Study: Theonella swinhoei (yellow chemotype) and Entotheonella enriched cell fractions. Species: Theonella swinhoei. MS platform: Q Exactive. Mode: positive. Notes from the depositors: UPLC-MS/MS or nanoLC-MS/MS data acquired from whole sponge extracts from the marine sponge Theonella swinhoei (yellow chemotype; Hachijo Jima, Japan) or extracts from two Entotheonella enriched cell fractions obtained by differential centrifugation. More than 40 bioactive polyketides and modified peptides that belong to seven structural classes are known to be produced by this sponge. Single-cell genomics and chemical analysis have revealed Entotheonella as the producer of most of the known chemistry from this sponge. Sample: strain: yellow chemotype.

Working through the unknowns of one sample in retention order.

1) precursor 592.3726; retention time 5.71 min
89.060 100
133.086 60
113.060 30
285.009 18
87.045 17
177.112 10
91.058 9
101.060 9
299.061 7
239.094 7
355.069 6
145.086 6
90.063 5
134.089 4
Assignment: Likely siloxane background ion. A better scan would help confirm this.

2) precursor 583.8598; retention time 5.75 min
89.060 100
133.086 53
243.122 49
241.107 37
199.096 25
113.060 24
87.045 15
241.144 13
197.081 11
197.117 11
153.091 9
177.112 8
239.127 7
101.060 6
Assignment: Small ions: 89.060 C4H9O2+, 87.045 C4H7O2+. Often a marker: 89.060 (polyethylene glycol unit); isomers are possible. No formula scored well. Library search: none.

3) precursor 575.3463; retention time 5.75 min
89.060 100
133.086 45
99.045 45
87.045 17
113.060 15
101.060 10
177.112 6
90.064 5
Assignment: Small ions: 89.060 C4H9O2+, 87.045 C4H7O2+. Often a marker: 89.060 (polyethylene glycol unit); isomers are possible. Tentative formulas, best first: C29H51O11+ (83% of fragment height). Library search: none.

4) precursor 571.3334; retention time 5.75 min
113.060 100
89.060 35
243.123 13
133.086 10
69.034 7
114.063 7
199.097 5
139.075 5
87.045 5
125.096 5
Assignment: Tentative composition C26H51O13+.
Peaks: 69.034 C4H5O+; 87.045 C4H7O2+; 89.060 C4H9O2+; 113.060 C6H9O2+; 125.096 C8H13O+; 139.075 C8H11O2+; 199.097 C10H15O4+; 243.123 C12H19O5+
Chance of each structure for C26H50O13 [M+H]+: C=C(C)C(=O)OCCOCCOCCOCCOCCOCCOCCOCCOCCOCCOCCO 39%; other 61%

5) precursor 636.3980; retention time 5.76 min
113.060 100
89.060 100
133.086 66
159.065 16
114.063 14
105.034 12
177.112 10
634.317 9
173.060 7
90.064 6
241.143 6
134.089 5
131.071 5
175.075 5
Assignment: Small ions: 89.060 C4H9O2+. Often a marker: 89.060 (polyethylene glycol unit); isomers are possible. Tentative formulas, best first: C31H58NO12+ (84% of fragment height). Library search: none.

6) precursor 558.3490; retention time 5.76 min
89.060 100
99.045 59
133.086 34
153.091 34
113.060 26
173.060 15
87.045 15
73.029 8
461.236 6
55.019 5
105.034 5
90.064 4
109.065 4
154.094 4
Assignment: Small ions: 89.060 C4H9O2+, 87.045 C4H7O2+, 73.029 C3H5O2+. Often a marker: 89.060 (polyethylene glycol unit); isomers are possible. Tentative formulas, best first: C25H52NO12+ (88% of fragment height). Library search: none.

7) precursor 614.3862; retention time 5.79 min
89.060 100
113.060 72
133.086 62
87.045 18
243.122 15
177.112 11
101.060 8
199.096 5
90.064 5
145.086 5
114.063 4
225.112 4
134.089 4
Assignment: Small ions: 89.060 C4H9O2+, 87.045 C4H7O2+. Often a marker: 89.060 (polyethylene glycol unit); isomers are possible. No formula scored well. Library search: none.

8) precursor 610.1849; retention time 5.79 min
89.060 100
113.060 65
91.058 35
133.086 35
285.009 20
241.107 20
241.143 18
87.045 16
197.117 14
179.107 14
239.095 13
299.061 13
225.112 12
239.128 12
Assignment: Small ions: 89.060 C4H9O2+, 87.045 C4H7O2+. Often a marker: 89.060 (polyethylene glycol unit); isomers are possible. No formula scored well. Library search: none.

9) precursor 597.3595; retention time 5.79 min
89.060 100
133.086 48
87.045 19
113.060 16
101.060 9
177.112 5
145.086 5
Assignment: Small ions: 89.060 C4H9O2+, 87.045 C4H7O2+. Often a marker: 89.060 (polyethylene glycol unit); isomers are possible. Tentative formulas, best first: C32H53O10+ (88% of fragment height). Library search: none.

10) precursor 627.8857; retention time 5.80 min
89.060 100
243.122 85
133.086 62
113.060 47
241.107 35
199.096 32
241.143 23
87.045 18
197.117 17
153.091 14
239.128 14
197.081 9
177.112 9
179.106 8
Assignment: Small ions: 89.060 C4H9O2+, 87.045 C4H7O2+. Often a marker: 89.060 (polyethylene glycol unit); isomers are possible. No formula scored well. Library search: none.

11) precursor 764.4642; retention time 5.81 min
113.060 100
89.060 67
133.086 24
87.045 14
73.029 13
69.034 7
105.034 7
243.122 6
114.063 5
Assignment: [M+NH4]+ of C34H66O17; a weak lead is C=C(C)C(=O)OCCOCCOCCOCCOCCOCCOCCOCCOCCOCCOCCOCCOCCOCCOCCO or something close to it.
Peaks: 69.034 C4H5O+; 73.029 C3H5O2+; 87.045 C4H7O2+; 89.060 C4H9O2+; 105.034 C7H5O+; 113.060 C6H9O2+; 243.122 C12H19O5+
Chance of each structure for C34H66O17 [M+NH4]+: C=C(C)C(=O)OCCOCCOCCOCCOCCOCCOCCOCCOCCOCCOCCOCCOCCOCCOCCO 37%; other 63%

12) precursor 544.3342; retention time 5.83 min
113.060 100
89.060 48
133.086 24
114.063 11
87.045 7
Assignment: [M+NH4]+ of C24H46O12; a weak lead is C=C(C)C(=O)OCCOCCOCCOCCOCCOCCOCCOCCOCCOCCO or something close to it.
Peaks: 87.045 C4H7O2+; 89.060 C4H9O2+; 113.060 C6H9O2+
Chance of each structure for C24H46O12 [M+NH4]+: C=C(C)C(=O)OCCOCCOCCOCCOCCOCCOCCOCCOCCOCCO 33%; C#COCCOCCOCCOCCOCCOCCOCCOCCOCCOCCOCCO 7%; other 60%

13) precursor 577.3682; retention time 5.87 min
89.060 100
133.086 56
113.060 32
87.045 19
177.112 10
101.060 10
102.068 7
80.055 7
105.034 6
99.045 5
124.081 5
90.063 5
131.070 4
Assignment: Small ions: 89.060 C4H9O2+, 87.045 C4H7O2+. Often a marker: 89.060 (polyethylene glycol unit); isomers are possible. No formula scored well. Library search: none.

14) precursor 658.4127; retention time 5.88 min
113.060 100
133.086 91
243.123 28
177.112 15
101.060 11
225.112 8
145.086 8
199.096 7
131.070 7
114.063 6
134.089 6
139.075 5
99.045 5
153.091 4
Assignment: Tentative formulas, best first: C34H60NO11+ (93% of fragment height). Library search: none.

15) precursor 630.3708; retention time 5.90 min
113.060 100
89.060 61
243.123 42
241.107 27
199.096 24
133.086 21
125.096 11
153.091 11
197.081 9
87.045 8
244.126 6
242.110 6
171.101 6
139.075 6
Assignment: Small ions: 89.060 C4H9O2+, 87.045 C4H7O2+. Often a marker: 89.060 (polyethylene glycol unit); isomers are possible. No formula scored well. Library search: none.
